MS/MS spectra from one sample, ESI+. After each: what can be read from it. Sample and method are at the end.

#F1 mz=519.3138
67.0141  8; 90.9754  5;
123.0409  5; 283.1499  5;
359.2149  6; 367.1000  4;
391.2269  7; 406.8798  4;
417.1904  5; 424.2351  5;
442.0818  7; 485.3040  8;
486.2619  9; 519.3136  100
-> Ion formula probably C24H48NaO10+. This ion alone may not settle the call. Retention time: 18.2 min.

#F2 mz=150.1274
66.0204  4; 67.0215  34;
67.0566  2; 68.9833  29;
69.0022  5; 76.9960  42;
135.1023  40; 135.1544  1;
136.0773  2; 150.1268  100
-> Ion formula probably C10H16N+. Some main peaks are unassigned, so the spectrum may be mixed. Retention time: 17.8 min.

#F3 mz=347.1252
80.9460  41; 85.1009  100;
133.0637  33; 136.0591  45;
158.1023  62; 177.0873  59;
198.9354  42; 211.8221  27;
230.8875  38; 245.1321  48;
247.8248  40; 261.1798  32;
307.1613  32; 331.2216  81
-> Low-mass fragments fit 85.1009 C6H13+. No confident formula. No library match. Retention time: 18.6 min.

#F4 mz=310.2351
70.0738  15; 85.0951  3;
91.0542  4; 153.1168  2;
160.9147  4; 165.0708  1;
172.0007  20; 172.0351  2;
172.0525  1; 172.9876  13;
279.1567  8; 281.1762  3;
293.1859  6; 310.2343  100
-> Composition C16H33NNaO3+; not identified further. This ion alone may not settle the call. Retention time: 18.6 min.

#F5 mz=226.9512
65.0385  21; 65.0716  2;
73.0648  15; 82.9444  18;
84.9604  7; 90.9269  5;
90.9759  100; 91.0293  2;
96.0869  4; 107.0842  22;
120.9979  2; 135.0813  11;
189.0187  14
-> No confident formula. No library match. Retention time: 18.1 min.

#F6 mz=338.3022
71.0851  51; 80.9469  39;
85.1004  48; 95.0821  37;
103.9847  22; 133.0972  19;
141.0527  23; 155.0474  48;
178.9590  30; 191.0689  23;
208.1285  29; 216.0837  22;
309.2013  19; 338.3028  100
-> Composition C19H41NNaO2+; not identified further. This ion alone may not settle the call. Retention time: 18.1 min.

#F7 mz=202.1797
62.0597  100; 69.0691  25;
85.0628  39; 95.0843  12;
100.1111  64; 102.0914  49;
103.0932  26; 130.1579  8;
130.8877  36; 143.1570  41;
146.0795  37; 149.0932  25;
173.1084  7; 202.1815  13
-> Tentatively 4-Hydroxy-1-(2-hydroxyethyl)-2,2,6,6-tetramethylpiperidine, CC1(C)CC(O)CC(C)(C)N1CCO (C11H23NO2, [M+H]+). Retention time: 18.5 min.
Ranked candidates for C11H23NO2 [M+H]+: 4-Hydroxy-1-(2-hydroxyethyl)-2,2,6,6-tetramethylpiperidine, CC1(C)CC(O)CC(C)(C)N1CCO: 57% | N-(2-hydroxyethyl)nonanamide, CCCCCCCCC(=O)NCCO: 3% | other: 40%
Peak formulas, by exact mass: 62.0597 C2H8NO+ | 69.0691 C5H9+ | 100.1111 C6H14N+ | 102.0914 C5H12NO+ | 130.1579 C8H20N+ (loss of C3H4O2) | 202.1815 C11H24NO2+ precursor

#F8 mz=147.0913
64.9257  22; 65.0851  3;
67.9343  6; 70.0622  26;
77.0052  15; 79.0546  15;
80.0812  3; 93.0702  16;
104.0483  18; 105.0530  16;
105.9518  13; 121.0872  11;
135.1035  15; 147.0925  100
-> Ion formula probably C9H11N2+. Retention time: 18.4 min.

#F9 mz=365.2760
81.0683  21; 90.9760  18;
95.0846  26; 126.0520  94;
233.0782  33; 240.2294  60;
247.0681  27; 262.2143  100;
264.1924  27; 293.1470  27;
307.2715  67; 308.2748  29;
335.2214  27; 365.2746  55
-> Tentatively Lauramidopropyl betaine, CCCCCCCCCCCC(=O)NCCC[N+](C)(C)CC(=O)[O-] or a related isomer (C19H38N2O3, [M+Na]+). Retention time: 18.5 min.
Ranked candidates for C19H38N2O3 [M+Na]+: Lauramidopropyl betaine, CCCCCCCCCCCC(=O)NCCC[N+](C)(C)CC(=O)[O-]: 62% | other: 38%
Peak formulas, by exact mass: 95.0846 C7H11+ | 126.0520 C4H9NNaO2+ | 262.2143 C15H29NNaO+ | 264.1924 C14H27NNaO2+ | 307.2715 C17H36N2NaO+ (loss of C2H2O2) | 365.2746 C19H38N2NaO3+ precursor

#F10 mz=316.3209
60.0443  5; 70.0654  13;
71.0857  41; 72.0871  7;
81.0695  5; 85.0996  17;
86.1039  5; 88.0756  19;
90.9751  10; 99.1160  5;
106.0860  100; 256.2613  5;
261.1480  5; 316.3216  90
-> Ion C19H42NO2+, likely [M+H]+ of C19H41NO2; structure open. Retention time: 17.9 min.
Ranked candidates: 2-[2-hydroxyethyl(pentadecyl)amino]ethanol, CCCCCCCCCCCCCCCN(CCO)CCO as [M+H]+: 19% | FA 19:0, CCCCCCCCCCCCCCCCCCC(=O)O as [M+NH4]+: 15% | Methyl stearate, CCCCCCCCCCCCCCCCCC(=O)OC as [M+NH4]+: 12% | other: 54%
Peak formulas, by exact mass: 60.0443 C2H6NO+ | 70.0654 C4H8N+ | 71.0857 C5H11+ | 81.0695 C6H9+ | 88.0756 C4H10NO+ | 99.1160 C7H15+ | 106.0860 C4H12NO2+ | 316.3216 C19H42NO2+ precursor

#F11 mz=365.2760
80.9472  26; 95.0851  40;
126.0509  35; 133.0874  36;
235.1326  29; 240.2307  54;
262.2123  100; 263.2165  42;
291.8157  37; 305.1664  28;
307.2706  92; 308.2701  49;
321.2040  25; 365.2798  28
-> Lauramidopropyl betaine, CCCCCCCCCCCC(=O)NCCC[N+](C)(C)CC(=O)[O-] or a close isomer (C19H38N2O3, [M+Na]+). Retention time: 18.0 min.

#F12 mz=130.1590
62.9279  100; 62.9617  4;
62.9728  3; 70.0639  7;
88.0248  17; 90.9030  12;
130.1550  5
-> Ion formula probably C8H20N+. Some main peaks are unassigned, so the spectrum may be mixed. Retention time: 18.2 min.

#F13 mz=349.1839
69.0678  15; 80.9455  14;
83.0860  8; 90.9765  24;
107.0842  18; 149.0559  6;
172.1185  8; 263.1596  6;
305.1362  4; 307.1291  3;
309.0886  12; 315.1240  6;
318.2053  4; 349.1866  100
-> Low-mass fragments fit 172.1185 C6H14N5O+, 83.0860 C6H11+. No confident formula. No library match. Retention time: 17.9 min.

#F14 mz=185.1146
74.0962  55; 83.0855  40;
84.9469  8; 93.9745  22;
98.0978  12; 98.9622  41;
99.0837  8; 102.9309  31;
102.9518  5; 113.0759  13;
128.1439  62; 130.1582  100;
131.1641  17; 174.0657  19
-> Low-mass fragments fit 74.0962 C4H12N+. No confident formula. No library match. Retention time: 18.6 min.

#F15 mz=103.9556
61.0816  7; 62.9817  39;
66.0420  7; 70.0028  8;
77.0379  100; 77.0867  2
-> Reads as inorganic or metal-containing ion. This scan alone may not settle the call. Retention time: 18.1 min.

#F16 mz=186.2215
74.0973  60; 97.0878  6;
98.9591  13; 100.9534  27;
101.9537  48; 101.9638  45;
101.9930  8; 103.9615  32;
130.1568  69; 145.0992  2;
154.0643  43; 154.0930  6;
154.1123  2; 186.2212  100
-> Composition C12H28N+; not identified further. This scan alone may not settle the call. Some main peaks are unassigned, so the spectrum may be mixed. Retention time: 18.0 min.

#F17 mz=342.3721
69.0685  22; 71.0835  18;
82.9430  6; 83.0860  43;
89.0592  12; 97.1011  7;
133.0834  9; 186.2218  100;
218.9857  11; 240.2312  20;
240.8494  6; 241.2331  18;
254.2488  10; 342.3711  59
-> Ion formula probably C22H48NO+. Retention time: 18.1 min.
Peak formulas, by exact mass: 83.0860 C6H11+ | 97.1011 C7H13+ | 186.2218 C12H28N+ | 342.3711 C22H48NO+ precursor

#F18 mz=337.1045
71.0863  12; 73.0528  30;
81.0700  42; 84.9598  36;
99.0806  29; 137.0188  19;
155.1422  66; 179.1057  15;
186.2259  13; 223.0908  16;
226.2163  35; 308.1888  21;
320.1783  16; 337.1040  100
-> Low-mass fragments fit 99.0806 C6H11O+, 81.0700 C6H9+, 71.0863 C5H11+. No confident formula. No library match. Retention time: 18.0 min.

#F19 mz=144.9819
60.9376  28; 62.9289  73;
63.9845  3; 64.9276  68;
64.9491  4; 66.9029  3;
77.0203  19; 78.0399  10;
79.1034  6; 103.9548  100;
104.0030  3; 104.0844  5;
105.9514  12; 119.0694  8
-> Reads as inorganic or metal-containing ion. Retention time: 18.3 min.

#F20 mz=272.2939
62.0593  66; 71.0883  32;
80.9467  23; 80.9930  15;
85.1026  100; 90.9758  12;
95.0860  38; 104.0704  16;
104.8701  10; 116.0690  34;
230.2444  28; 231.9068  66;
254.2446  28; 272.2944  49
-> Ion formula probably C17H38NO+. Retention time: 18.6 min.

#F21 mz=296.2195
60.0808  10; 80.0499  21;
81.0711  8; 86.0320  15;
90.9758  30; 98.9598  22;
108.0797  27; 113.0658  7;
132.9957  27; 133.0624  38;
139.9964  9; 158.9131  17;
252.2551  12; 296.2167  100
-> Low-mass fragments fit 108.0797 C7H10N+, 80.0499 C5H6N+, 60.0808 C3H10N+. No confident formula. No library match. Retention time: 17.9 min.

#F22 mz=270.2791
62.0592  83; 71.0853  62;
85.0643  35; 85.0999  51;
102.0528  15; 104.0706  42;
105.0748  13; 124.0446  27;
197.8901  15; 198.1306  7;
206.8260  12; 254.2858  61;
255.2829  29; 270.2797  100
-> Composition C17H36NO+; not identified further. This scan alone may not settle the call. Retention time: 18.5 min.

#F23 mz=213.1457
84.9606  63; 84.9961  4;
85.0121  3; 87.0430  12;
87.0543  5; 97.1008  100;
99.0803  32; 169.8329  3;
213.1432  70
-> Low-mass fragments fit 87.0430 C4H7O2+. No confident formula. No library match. Retention time: 18.5 min.

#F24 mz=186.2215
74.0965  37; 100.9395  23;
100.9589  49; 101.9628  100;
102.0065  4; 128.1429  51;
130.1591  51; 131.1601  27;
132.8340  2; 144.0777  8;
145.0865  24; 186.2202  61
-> Composition C12H28N+; not identified further. Some main peaks are unassigned, so the spectrum may be mixed. Retention time: 18.5 min.

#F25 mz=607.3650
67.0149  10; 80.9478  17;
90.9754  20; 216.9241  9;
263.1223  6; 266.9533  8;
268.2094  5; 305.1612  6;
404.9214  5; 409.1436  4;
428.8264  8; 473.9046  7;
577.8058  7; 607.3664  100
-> Ion formula probably C28H56NaO12+. This ion alone may not settle the call. Retention time: 18.3 min.

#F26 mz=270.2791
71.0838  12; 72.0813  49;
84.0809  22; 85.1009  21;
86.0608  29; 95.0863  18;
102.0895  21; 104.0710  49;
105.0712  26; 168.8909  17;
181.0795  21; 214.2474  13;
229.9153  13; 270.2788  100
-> Ion formula probably C17H36NO+. Retention time: 18.0 min.

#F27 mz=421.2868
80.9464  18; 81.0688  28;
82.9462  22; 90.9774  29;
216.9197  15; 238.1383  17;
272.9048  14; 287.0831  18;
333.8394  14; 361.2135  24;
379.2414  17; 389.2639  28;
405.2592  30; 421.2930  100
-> Mass differences fit C3H6 to 379.2414. Low-mass fragments fit 81.0688 C6H9+. No confident formula. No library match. Retention time: 18.5 min.

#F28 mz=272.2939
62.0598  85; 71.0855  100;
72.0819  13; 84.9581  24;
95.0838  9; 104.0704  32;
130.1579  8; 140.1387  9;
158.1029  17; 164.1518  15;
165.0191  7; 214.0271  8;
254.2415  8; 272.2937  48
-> Ion formula probably C17H38NO+. This scan alone may not settle the call. Retention time: 18.1 min.
Peak formulas, by exact mass: 62.0598 C2H8NO+ | 71.0855 C5H11+ | 130.1579 C8H20N+ | 272.2937 C17H38NO+ precursor

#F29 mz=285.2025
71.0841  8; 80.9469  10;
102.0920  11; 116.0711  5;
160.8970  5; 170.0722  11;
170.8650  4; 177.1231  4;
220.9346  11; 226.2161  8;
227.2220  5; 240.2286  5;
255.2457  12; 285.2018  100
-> No confident formula. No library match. Retention time: 18.3 min.

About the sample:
Sample origin: Homo sapiens
Instrument: 6540 Q-TOF LC/MS
Material: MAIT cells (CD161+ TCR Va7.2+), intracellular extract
Time: 16 h
Treatment: unstimulated control
Data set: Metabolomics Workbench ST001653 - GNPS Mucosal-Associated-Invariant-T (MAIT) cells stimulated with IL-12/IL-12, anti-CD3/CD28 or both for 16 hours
